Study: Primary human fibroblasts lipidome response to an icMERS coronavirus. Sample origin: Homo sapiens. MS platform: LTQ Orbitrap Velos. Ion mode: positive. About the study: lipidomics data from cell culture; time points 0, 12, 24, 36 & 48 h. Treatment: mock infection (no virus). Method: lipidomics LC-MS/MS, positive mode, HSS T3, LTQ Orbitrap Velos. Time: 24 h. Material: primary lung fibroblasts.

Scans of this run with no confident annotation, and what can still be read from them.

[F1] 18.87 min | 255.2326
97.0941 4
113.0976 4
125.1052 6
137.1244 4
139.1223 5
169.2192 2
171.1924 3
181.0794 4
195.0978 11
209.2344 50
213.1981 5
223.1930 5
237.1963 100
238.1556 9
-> Composition C16H31O2+; not identified further. A better scan would help confirm this. Some main peaks are unassigned, so the spectrum may be mixed.

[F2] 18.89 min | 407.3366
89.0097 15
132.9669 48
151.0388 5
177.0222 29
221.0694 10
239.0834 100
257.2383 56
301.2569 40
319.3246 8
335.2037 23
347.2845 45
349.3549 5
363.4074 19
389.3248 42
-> Composition C22H47O6+; not identified further. A better scan would help confirm this. Some main peaks are unassigned, so the spectrum may be mixed.

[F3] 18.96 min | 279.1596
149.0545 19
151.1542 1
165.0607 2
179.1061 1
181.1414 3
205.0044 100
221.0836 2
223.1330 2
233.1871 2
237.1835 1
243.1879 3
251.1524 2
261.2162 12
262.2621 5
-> Composition C16H23O4+; not identified further. A better scan would help confirm this. Some main peaks are unassigned, so the spectrum may be mixed.

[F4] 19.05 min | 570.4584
132.9567 2
177.0432 3
283.2744 2
327.3690 2
353.2685 2
371.2292 100 C16H35O9+
372.0995 2
465.3665 3
483.4276 4
525.4498 3
552.2910 11
553.4517 67
554.2994 2
561.8472 2
-> Ion C29H64NO9+, likely [M+NH4]+ of C29H60O9; structure open. A better scan would help confirm this. Confidence 0.80.
Possible structures for C29H60O9 [M+NH4]+ (probability): CCCCCCCCCCCCCOCCOCCOCCOCCOCCOCCOCCOCCO 31% | CCCCCCCCCCCC(C)OCCOCCOCCOCCOCCOCCOCCOCCO 11% | CC(C)CCCCCCCCCCOCCOCCOCCOCCOCCOCCOCCOCCO 3% | none of these 55%

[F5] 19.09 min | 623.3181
176.9924 3 C3H7NaO5P+
184.0739 2
203.0528 6 C6H12NaO6+
265.0086 17 C6H11NaO8P+
283.0192 38 C6H13NaO9P+
341.3053 23 C21H41O3+
357.0555 3 C9H19NaO11P+
381.2978 5 C21H42NaO4+
443.2533 43 C21H41NaO6P+
461.2641 12 C21H43NaO7P+
485.3802 2
605.3046 6 C27H51NaO11P+
623.3168 100 C27H53NaO12P+ precursor
-> Tentatively the lipid LPI 18:0 (C27H53O12P, [M+Na]+). Confidence 0.51.

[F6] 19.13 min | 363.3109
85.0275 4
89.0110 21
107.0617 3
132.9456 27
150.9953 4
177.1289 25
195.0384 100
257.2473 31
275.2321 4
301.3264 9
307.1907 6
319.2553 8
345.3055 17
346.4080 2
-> Composition C20H43O5+; not identified further. A better scan would help confirm this. Some main peaks are unassigned, so the spectrum may be mixed.

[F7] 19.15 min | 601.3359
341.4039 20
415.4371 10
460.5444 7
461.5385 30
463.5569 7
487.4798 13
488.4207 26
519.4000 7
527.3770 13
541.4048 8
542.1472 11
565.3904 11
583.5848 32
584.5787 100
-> Composition C27H54O12P+; not identified further. This ion alone may not settle the call. Some main peaks are unassigned, so the spectrum may be mixed.

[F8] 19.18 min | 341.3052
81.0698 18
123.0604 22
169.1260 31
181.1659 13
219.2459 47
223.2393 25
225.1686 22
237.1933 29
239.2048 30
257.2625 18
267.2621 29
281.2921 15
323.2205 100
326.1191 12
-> Tentative composition C21H41O3+. A better scan would help confirm this. Some main peaks are unassigned, so the spectrum may be mixed.

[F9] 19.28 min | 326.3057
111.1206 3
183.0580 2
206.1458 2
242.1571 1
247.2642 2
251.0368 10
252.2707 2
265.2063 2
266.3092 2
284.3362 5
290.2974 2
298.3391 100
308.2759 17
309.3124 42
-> Composition C20H40NO2+; not identified further. Some main peaks are unassigned, so the spectrum may be mixed.

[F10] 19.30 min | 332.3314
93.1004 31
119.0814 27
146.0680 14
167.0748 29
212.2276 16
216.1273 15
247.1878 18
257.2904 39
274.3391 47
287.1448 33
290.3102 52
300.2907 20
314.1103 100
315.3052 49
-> Tentative composition C23H42N+.

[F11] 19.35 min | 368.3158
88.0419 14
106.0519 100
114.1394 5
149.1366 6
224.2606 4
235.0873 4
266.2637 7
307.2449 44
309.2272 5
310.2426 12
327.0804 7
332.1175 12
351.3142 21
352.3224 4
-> Composition C22H42NO3+; not identified further. A better scan would help confirm this. Some main peaks are unassigned, so the spectrum may be mixed.

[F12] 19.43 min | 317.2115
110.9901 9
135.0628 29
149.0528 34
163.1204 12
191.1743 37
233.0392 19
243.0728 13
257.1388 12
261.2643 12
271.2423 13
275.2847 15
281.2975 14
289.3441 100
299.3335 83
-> Tentative composition C20H29O3+. A better scan would help confirm this. Some main peaks are unassigned, so the spectrum may be mixed.

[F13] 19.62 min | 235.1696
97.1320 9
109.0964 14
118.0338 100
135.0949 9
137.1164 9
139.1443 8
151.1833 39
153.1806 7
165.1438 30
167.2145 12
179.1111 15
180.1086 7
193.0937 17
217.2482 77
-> Composition C15H23O2+; not identified further. A better scan would help confirm this. Some main peaks are unassigned, so the spectrum may be mixed.

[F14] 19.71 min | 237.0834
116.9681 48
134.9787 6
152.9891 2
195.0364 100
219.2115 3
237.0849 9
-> Probably not a sample metabolite as such: calcium adduct ion, CaC8H21O3S+. Confidence 0.93.

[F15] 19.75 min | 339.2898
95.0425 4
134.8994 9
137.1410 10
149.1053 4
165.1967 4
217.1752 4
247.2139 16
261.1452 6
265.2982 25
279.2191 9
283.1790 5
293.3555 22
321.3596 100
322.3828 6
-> Composition C21H39O3+; not identified further. A better scan would help confirm this. Some main peaks are unassigned, so the spectrum may be mixed.

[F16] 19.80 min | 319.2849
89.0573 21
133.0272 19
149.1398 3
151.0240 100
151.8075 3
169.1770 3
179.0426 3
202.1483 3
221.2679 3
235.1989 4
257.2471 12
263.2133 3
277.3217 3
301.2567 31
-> Composition C18H39O4+; not identified further. A better scan would help confirm this. Some main peaks are unassigned, so the spectrum may be mixed.

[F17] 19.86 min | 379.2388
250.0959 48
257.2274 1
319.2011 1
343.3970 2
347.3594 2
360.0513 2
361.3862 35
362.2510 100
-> Composition C24H31N2O2+; not identified further. A better scan would help confirm this. Some main peaks are unassigned, so the spectrum may be mixed.

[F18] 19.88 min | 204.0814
143.1626 1
177.0702 1 C14H9+
204.0807 100 C15H10N+ precursor
-> Tentative composition C15H10N+. A better scan would help confirm this. Confidence 0.76.

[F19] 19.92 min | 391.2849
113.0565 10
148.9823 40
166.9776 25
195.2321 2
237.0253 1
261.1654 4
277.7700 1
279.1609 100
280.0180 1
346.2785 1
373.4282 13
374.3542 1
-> Ion C24H39O4+, likely [M+H]+ of C24H38O4; structure open.

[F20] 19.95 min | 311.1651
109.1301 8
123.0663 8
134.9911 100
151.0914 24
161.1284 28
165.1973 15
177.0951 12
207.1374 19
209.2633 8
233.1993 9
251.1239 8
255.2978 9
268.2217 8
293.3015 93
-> Composition C20H23O3+; not identified further. A better scan would help confirm this. Some main peaks are unassigned, so the spectrum may be mixed.

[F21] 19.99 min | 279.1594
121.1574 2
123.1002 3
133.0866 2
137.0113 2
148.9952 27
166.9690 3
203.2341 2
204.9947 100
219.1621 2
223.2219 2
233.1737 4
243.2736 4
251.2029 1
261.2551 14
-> Composition C16H23O4+; not identified further. A better scan would help confirm this. Some main peaks are unassigned, so the spectrum may be mixed.

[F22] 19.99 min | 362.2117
105.0339 3
119.9337 3
133.1408 2
172.9198 2
192.1920 2
192.2053 2
232.0762 100 C16H10NO+ (piece *C(=O)C(C#N)=C(c1ccccc1)c1ccccc1)
250.0869 70 C16H12NO2+ (piece *OC(=O)C(C#N)=C(c1ccccc1)c1ccccc1)
357.2212 2
357.2520 2
-> Likely Octocrylene, CCCCC(CC)COC(=O)C(C#N)=C(c1ccccc1)c1ccccc1 (C24H27NO2, [M+H]+). Likely class: Benzene and substituted derivatives. Confidence 0.80.
Possible structures for C24H27NO2 [M+H]+ (probability): Octocrylene, CCCCC(CC)COC(=O)C(C#N)=C(c1ccccc1)c1ccccc1 80% | none of these 20%

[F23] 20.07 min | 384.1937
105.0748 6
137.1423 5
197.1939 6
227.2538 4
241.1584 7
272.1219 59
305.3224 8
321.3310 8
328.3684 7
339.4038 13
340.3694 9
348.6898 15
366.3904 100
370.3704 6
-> Tentative composition C24H27NNaO2+. This ion alone may not settle the call. Some main peaks are unassigned, so the spectrum may be mixed.

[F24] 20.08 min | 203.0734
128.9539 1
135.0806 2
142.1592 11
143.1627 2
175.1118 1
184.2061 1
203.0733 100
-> No formula scored well. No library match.

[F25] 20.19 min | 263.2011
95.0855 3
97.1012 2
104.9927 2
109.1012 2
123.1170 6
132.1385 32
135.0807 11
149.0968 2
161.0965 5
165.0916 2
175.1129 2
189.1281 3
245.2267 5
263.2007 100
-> Ion C17H27O2+, likely [M+H]+ of C17H26O2; structure open.

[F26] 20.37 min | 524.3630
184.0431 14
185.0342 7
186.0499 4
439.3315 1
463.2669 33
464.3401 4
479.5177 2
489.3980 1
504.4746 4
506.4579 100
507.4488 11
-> Tentative composition C26H53NO7P+. The selected precursor is its M+2 isotope peak.

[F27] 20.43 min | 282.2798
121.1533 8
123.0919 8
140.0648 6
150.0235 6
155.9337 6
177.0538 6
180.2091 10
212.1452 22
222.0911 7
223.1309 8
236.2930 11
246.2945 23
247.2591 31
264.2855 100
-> Tentative composition C18H36NO+. Some main peaks are unassigned, so the spectrum may be mixed.

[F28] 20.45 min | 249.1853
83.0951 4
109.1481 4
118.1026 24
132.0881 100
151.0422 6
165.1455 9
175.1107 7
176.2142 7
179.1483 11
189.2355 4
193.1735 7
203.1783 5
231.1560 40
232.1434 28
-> Composition C16H25O2+; not identified further. A better scan would help confirm this. Some main peaks are unassigned, so the spectrum may be mixed.

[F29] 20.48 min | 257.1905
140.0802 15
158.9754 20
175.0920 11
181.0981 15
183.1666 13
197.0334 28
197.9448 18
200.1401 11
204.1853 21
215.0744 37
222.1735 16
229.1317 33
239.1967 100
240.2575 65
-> Composition C18H25O+; not identified further. A better scan would help confirm this. Some main peaks are unassigned, so the spectrum may be mixed.
